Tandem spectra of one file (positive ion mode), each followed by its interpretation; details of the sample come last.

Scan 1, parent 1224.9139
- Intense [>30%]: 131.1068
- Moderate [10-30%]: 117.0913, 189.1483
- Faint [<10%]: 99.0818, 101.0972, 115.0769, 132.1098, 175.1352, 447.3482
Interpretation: Low-mass fragments fit 131.1068 C7H15O2+, 117.0913 C6H13O2+. Eluted at 6.4 min.

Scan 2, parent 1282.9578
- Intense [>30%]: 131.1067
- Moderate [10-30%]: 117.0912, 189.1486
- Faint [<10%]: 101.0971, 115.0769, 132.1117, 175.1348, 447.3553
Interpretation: Low-mass fragments fit 131.1067 C7H15O2+, 117.0912 C6H13O2+. Eluted at 6.6 min.

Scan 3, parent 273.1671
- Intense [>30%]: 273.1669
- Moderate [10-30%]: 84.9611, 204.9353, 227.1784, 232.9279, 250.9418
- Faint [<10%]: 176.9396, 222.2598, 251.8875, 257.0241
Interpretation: Likely inorganic or metal-containing ion. (p = 0.80). Eluted at 8.8 min.

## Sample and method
Listed for the study as a whole: Homo sapiens, environmental samples
Acquired on: Orbitrap (Q-Exactive)
Preparation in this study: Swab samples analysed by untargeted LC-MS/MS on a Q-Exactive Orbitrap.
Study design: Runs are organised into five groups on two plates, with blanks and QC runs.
Material: swab
